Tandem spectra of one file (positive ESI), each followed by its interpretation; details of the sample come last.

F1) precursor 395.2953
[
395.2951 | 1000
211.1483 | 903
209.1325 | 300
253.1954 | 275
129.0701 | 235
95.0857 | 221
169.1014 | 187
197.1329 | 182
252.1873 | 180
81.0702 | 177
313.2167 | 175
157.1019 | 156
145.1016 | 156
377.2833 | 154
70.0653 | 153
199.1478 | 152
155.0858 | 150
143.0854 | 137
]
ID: Small ions: 169.1014 C13H13+, 157.1019 C12H13+, 155.0858 C12H11+, 145.1016 C11H13+, 143.0854 C11H11+, 129.0701 C10H9+, 95.0857 C7H11+, 81.0702 C6H9+, 70.0653 C4H8N+. Formula: undetermined. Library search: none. RT = 246 s

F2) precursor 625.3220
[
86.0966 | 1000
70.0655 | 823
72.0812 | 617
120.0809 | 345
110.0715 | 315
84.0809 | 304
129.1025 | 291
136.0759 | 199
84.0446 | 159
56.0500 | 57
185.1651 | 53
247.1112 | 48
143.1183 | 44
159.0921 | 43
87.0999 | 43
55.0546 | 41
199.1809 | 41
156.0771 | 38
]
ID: Tentative composition C31H46N4NaO8+. Another ion of the same compound would help confirm this. Estimated probability 0.80. RT = 238 s.
Peaks: 247.1112: C18H15O+; 199.1809: C11H23N2O+; 185.1651: C10H21N2O+; 159.0921: C10H11N2+; 143.1183: C7H15N2O+; 136.0759: C8H10NO+; 120.0809: C8H10N+; 110.0715: C5H8N3+; 86.0966: C5H12N+; 84.0809: C5H10N+; 84.0446: C4H6NO+; 72.0812: C4H10N+; 70.0655: C4H8N+; 56.0500: C3H6N+; 55.0546: C4H7+

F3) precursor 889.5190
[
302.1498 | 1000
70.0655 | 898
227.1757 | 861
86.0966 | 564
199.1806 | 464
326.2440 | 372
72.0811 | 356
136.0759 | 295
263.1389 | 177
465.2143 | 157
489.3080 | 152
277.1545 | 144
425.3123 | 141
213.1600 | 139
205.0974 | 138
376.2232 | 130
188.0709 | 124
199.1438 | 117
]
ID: [M+H]+ of C47H68N8O9; a weak lead is CC(C)CC(N)C(=O)NC(CC(C)C)C(=O)NC(C(=O)NC(C(=O)NC(Cc1ccc(O)cc1)C(=O)N1CCCC1C(=O)NC(Cc1c[nH]c2ccccc12)C(=O)O)C(C)C)C(C)C or something close to it. Estimated probability 0.63. RT = 243 s.
Chance of each structure for C47H68N8O9 [M+H]+: CC(C)CC(N)C(=O)NC(CC(C)C)C(=O)NC(C(=O)NC(C(=O)NC(Cc1ccc(O)cc1)C(=O)N1CCCC1C(=O)NC(Cc1c[nH]c2ccccc12)C(=O)O)C(C)C)C(C)C (0.63); other (0.37)
Peaks: 376.2232: C20H30N3O4+; 326.2440: C17H32N3O3+; 302.1498: C16H20N3O3+; 277.1545: C15H21N2O3+; 263.1389: C14H19N2O3+; 227.1757: C12H23N2O2+; 213.1600: C11H21N2O2+; 205.0974: C11H13N2O2+; 199.1806: C11H23N2O+; 199.1438: C10H19N2O2+; 188.0709: C11H10NO2+; 136.0759: C8H10NO+; 86.0966: C5H12N+; 72.0811: C4H10N+; 70.0655: C4H8N+

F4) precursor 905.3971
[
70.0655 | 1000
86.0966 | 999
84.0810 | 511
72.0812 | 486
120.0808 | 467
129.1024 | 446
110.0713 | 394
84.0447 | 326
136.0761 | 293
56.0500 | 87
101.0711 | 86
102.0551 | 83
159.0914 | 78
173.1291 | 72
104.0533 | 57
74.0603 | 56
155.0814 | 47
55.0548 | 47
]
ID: Small ions: 173.1291 C8H17N2O2+, 159.0914 C10H11N2+, 136.0761 C8H10NO+, 120.0808 C8H10N+, 110.0713 C5H8N3+, 102.0551 C4H8NO2+, 101.0711 C4H9N2O+, 86.0966 C5H12N+, 84.0810 C5H10N+, 84.0447 C4H6NO+, 74.0603 C3H8NO+, 72.0812 C4H10N+, 70.0655 C4H8N+, 56.0500 C3H6N+. Formula: undetermined. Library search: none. RT = 237 s

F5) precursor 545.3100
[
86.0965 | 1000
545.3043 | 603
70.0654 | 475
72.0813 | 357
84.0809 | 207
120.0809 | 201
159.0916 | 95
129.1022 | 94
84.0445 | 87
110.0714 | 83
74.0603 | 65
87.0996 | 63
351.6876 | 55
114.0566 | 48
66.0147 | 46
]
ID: Small ions: 159.0916 C10H11N2+, 120.0809 C8H10N+, 110.0714 C5H8N3+, 86.0965 C5H12N+, 84.0809 C5H10N+, 84.0445 C4H6NO+, 74.0603 C3H8NO+, 72.0813 C4H10N+, 70.0654 C4H8N+. Formula: undetermined. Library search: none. RT = 247 s

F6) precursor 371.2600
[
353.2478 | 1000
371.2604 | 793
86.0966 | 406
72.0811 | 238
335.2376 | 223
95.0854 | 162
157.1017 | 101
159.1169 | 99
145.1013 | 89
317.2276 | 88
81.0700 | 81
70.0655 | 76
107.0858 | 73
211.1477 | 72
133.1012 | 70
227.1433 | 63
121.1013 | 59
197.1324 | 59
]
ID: Small ions: 159.1169 C12H15+, 157.1017 C12H13+, 145.1013 C11H13+, 133.1012 C10H13+, 121.1013 C9H13+, 107.0858 C8H11+, 95.0854 C7H11+, 86.0966 C5H12N+, 81.0700 C6H9+, 72.0811 C4H10N+, 70.0655 C4H8N+. Formula: undetermined. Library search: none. RT = 236 s

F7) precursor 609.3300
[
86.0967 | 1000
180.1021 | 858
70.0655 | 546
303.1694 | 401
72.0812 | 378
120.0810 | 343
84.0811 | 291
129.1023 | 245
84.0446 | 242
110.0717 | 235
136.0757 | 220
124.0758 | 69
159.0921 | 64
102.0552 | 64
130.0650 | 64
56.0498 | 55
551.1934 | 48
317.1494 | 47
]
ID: Tentative composition C33H45N4O7+. Estimated probability 0.52. RT = 247 s.
Peaks: 317.1494: C17H21N2O4+; 303.1694: C17H23N2O3+; 180.1021: C10H14NO2+; 159.0921: C10H11N2+; 136.0757: C8H10NO+; 130.0650: C9H8N+; 124.0758: C7H10NO+; 120.0810: C8H10N+; 110.0717: C5H8N3+; 102.0552: C4H8NO2+; 86.0967: C5H12N+; 84.0811: C5H10N+; 84.0446: C4H6NO+; 72.0812: C4H10N+; 70.0655: C4H8N+; 56.0498: C3H6N+

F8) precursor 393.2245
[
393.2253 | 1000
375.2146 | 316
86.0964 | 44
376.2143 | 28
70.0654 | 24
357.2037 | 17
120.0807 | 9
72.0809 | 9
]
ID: Mass differences fit H2O to 375.2146. Small ions: 86.0964 C5H12N+, 70.0654 C4H8N+. Formula: undetermined. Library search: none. RT = 231 s

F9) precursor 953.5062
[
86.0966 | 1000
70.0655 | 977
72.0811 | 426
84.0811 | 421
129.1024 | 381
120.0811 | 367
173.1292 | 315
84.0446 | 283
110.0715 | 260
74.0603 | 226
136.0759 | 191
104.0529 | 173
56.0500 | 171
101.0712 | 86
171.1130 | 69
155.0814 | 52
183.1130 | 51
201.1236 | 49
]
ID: C44H70N10NaO12+; most likely C44H70N10O12 as [M+Na]+. No structure assigned. Another ion of the same compound would help confirm this. Estimated probability 0.73. RT = 231 s.
Peaks: 201.1236: C9H17N2O3+; 183.1130: C9H15N2O2+; 173.1292: C8H17N2O2+; 171.1130: C8H15N2O2+; 155.0814: C7H11N2O2+; 136.0759: C8H10NO+; 120.0811: C8H10N+; 110.0715: C5H8N3+; 101.0712: C4H9N2O+; 86.0966: C5H12N+; 84.0811: C5H10N+; 84.0446: C4H6NO+; 74.0603: C3H8NO+; 72.0811: C4H10N+; 70.0655: C4H8N+; 56.0500: C3H6N+

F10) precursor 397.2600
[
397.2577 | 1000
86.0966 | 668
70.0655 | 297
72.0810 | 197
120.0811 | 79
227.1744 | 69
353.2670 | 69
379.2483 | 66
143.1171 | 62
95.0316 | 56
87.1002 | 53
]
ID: Formula candidates: C23H33N4O2+ (65% of fragment height). The first would be C23H32N4O2 as [M+H]+. If C23H33N4O2+: main product ions: 379.2483 C23H31N4O+, 143.1171 C7H15N2O+, 120.0811 C8H10N+, 86.0966 C5H12N+, 72.0810 C4H10N+, 70.0655 C4H8N+. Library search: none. RT = 238 s

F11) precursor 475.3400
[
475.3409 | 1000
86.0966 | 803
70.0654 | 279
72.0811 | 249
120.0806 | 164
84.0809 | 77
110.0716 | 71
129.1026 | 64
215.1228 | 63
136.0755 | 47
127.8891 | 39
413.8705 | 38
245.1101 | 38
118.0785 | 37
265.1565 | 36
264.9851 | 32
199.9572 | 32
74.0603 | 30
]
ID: Small ions: 136.0755 C8H10NO+, 120.0806 C8H10N+, 110.0716 C5H8N3+, 86.0966 C5H12N+, 84.0809 C5H10N+, 72.0811 C4H10N+, 70.0654 C4H8N+. Formula: undetermined. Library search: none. RT = 234 s

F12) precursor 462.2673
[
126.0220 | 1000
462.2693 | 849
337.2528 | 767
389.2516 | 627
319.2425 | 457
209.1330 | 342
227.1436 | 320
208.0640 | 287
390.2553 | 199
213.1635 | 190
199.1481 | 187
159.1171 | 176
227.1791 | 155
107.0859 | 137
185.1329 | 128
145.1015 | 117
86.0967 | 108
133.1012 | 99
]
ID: Tentative composition C26H40NO4S+. Estimated probability 0.64. RT = 252 s.
Peaks: 462.2693: C26H40NO4S+ (precursor); 389.2516: C24H37O2S+ (loss of C2H3NO2); 337.2528: C24H33O+; 319.2425: C24H31+; 227.1791: C17H23+; 227.1436: C16H19O+; 213.1635: C16H21+; 209.1330: C16H17+; 208.0640: C7H14NO4S+; 199.1481: C15H19+; 185.1329: C14H17+; 159.1171: C12H15+; 145.1015: C11H13+; 133.1012: C10H13+; 126.0220: C2H8NO3S+; 107.0859: C8H11+; 86.0967: C5H12N+

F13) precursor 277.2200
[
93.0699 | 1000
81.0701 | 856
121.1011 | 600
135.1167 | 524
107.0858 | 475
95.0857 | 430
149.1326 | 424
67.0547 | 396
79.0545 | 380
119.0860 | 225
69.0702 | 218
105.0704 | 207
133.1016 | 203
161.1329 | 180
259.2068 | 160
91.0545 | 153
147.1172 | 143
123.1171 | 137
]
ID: Small ions: 69.0702 C5H9+, 67.0547 C5H7+. Formula candidates: C15H33O2S+ (89% of fragment height). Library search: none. RT = 242 s

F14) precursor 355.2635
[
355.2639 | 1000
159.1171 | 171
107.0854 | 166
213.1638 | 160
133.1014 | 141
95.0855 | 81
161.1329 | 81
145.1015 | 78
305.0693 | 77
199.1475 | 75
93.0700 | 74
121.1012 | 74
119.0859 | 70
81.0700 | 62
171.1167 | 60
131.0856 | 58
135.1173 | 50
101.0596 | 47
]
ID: Small ions: 171.1167 C13H15+, 161.1329 C12H17+, 159.1171 C12H15+, 145.1015 C11H13+, 135.1173 C10H15+, 133.1014 C10H13+, 131.0856 C10H11+, 121.1012 C9H13+, 119.0859 C9H11+, 107.0854 C8H11+, 101.0596 C5H9O2+, 95.0855 C7H11+, 93.0700 C7H9+, 81.0700 C6H9+. Formula: undetermined. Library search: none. RT = 244 s

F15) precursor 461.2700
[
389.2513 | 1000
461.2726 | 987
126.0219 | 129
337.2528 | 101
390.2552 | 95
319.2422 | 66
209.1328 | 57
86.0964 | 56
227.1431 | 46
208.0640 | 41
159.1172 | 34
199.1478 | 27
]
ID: C21H42NaO9+; most likely C21H42O9 as [M+Na]+. No structure assigned. A better scan would help confirm this. Estimated probability 0.77. RT = 253 s.
Chance of each structure for C21H42O9 [M+Na]+: CCCCCCOCCOCCOCCOCCOCCOCCOCCC(=O)O (0.28); CC(O)COC(C)COC(C)COC(C)COC(C)COC(C)COCCC(=O)O (0.12); other (0.60)
Peaks: 461.2726: C21H42NaO9+ (precursor); 389.2513: C18H38NaO7+ (loss of C3H4O2); 227.1431: C16H19O+; 209.1328: C16H17+

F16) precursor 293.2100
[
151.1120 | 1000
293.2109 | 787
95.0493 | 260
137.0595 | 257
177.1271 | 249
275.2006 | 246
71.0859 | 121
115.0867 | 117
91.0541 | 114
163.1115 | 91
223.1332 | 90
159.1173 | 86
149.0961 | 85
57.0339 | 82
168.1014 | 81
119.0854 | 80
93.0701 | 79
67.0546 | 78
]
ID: Tentative composition C18H29O3+. Estimated probability 0.73. RT = 240 s.
Peaks: 293.2109: C18H29O3+ (precursor); 275.2006: C18H27O2+ (loss of H2O); 223.1332: C13H19O3+ (loss of C5H10); 177.1271: C12H17O+; 163.1115: C11H15O+; 159.1173: C12H15+; 151.1120: C10H15O+; 149.0961: C10H13O+; 137.0595: C8H9O2+; 119.0854: C9H11+; 95.0493: C6H7O+; 93.0701: C7H9+; 91.0541: C7H7+; 71.0859: C5H11+; 67.0546: C5H7+; 57.0339: C3H5O+

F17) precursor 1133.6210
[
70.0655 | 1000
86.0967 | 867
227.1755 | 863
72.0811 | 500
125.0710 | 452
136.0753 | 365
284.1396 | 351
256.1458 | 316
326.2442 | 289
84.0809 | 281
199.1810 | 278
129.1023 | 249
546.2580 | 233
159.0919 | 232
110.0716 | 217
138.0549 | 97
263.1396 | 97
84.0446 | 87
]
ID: Small ions: 159.0919 C10H11N2+, 138.0549 C7H8NO2+, 125.0710 C6H9N2O+, 110.0716 C5H8N3+, 86.0967 C5H12N+, 84.0809 C5H10N+, 84.0446 C4H6NO+, 72.0811 C4H10N+, 70.0655 C4H8N+. Formula: undetermined. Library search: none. RT = 245 s

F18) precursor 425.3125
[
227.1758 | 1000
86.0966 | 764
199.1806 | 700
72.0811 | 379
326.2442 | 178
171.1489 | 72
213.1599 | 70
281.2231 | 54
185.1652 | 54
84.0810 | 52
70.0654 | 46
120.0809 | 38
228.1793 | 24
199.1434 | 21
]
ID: Tentative composition C22H41N4O4+. Estimated probability 0.59. RT = 229 s.
Peaks: 326.2442: C17H32N3O3+ (loss of C5H9NO); 281.2231: C16H29N2O2+; 227.1758: C12H23N2O2+; 213.1599: C11H21N2O2+; 199.1806: C11H23N2O+; 185.1652: C10H21N2O+; 171.1489: C9H19N2O+; 86.0966: C5H12N+; 84.0810: C5H10N+; 72.0811: C4H10N+; 70.0654: C4H8N+

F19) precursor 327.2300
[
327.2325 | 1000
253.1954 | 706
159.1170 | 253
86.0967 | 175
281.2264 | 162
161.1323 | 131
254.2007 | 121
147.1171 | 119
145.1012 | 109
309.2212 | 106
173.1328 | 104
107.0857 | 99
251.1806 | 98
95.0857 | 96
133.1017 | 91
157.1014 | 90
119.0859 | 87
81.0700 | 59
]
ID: Small ions: 173.1328 C13H17+, 161.1323 C12H17+, 159.1170 C12H15+, 147.1171 C11H15+, 145.1012 C11H13+, 133.1017 C10H13+, 119.0859 C9H11+, 107.0857 C8H11+, 95.0857 C7H11+, 86.0967 C5H12N+, 81.0700 C6H9+. Formula: undetermined. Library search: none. RT = 244 s

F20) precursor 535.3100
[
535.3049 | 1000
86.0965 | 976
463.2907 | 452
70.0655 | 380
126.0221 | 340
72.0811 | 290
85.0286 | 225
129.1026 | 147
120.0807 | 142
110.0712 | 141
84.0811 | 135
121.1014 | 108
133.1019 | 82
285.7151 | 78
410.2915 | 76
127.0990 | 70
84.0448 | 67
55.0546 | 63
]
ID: Small ions: 133.1019 C10H13+, 121.1014 C9H13+, 120.0807 C8H10N+, 110.0712 C5H8N3+, 86.0965 C5H12N+, 85.0286 C4H5O2+, 84.0811 C5H10N+, 84.0448 C4H6NO+, 72.0811 C4H10N+, 70.0655 C4H8N+, 55.0546 C4H7+. Formula: undetermined. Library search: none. RT = 247 s

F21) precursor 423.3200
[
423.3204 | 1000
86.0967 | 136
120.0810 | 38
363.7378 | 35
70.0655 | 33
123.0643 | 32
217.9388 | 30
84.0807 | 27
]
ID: C22H44N2NaO4+; most likely C22H44N2O4 as [M+Na]+. No structure assigned. Another ion of the same compound would help confirm this. Estimated probability 0.80. RT = 251 s.
Peaks: 423.3204: C22H44N2NaO4+ (precursor); 123.0643: C4H11O4+; 120.0810: C8H10N+; 86.0967: C5H12N+; 84.0807: C5H10N+; 70.0655: C4H8N+

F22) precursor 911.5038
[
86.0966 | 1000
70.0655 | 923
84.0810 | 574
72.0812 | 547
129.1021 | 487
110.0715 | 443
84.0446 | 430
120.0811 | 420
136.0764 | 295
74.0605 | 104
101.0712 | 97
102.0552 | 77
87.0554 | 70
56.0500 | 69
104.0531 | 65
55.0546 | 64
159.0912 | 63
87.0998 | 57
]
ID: [M+Na]+ of C47H68N8O9; a weak lead is CC(C)CC(N)C(=O)NC(CC(C)C)C(=O)NC(C(=O)NC(C(=O)NC(Cc1ccc(O)cc1)C(=O)N1CCCC1C(=O)NC(Cc1c[nH]c2ccccc12)C(=O)O)C(C)C)C(C)C or something close to it. Another ion of the same compound would help confirm this. Estimated probability 0.55. RT = 243 s.
Peaks: 159.0912: C10H11N2+; 136.0764: C8H10NO+; 120.0811: C8H10N+; 110.0715: C5H8N3+; 102.0552: C4H8NO2+; 101.0712: C4H9N2O+; 87.0554: C3H7N2O+; 86.0966: C5H12N+; 84.0810: C5H10N+; 84.0446: C4H6NO+; 74.0605: C3H8NO+; 72.0812: C4H10N+; 70.0655: C4H8N+; 56.0500: C3H6N+; 55.0546: C4H7+

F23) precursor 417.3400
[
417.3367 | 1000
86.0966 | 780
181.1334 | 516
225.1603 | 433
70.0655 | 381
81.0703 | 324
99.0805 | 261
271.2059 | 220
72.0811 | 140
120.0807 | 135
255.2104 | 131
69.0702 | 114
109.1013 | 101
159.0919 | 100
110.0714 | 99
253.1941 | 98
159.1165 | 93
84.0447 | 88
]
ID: Small ions: 159.1165 C12H15+, 159.0919 C10H11N2+, 120.0807 C8H10N+, 110.0714 C5H8N3+, 109.1013 C8H13+, 99.0805 C6H11O+, 86.0966 C5H12N+, 84.0447 C4H6NO+, 81.0703 C6H9+, 72.0811 C4H10N+, 70.0655 C4H8N+, 69.0702 C5H9+. Formula: undetermined. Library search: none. RT = 241 s

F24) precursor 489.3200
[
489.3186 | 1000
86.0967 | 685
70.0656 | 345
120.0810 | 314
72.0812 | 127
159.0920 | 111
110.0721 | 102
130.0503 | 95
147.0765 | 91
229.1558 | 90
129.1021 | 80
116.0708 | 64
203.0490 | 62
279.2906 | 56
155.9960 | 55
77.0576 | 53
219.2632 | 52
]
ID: Small ions: 159.0920 C10H11N2+, 147.0765 C5H11N2O3+, 130.0503 C5H8NO3+, 120.0810 C8H10N+, 116.0708 C5H10NO2+, 86.0967 C5H12N+, 72.0812 C4H10N+, 70.0656 C4H8N+. Formula: undetermined. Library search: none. RT = 246 s

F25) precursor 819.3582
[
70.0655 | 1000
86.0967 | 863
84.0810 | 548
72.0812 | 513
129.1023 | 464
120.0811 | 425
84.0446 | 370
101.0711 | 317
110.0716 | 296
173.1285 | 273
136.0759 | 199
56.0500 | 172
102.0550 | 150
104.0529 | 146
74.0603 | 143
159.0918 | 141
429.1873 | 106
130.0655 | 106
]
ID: Small ions: 173.1285 C8H17N2O2+, 159.0918 C10H11N2+, 136.0759 C8H10NO+, 130.0655 C9H8N+, 120.0811 C8H10N+, 110.0716 C5H8N3+, 102.0550 C4H8NO2+, 101.0711 C4H9N2O+, 86.0967 C5H12N+, 84.0810 C5H10N+, 84.0446 C4H6NO+, 74.0603 C3H8NO+, 72.0812 C4H10N+, 70.0655 C4H8N+, 56.0500 C3H6N+. Formula: undetermined. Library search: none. RT = 234 s

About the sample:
Species: Mus musculus
MS platform: Q Exactive
Extract: methanol-water (1:1)
Material: colon
Method: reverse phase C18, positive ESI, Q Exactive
Dataset: ABX 3D Mouse Plates 1-16
Repository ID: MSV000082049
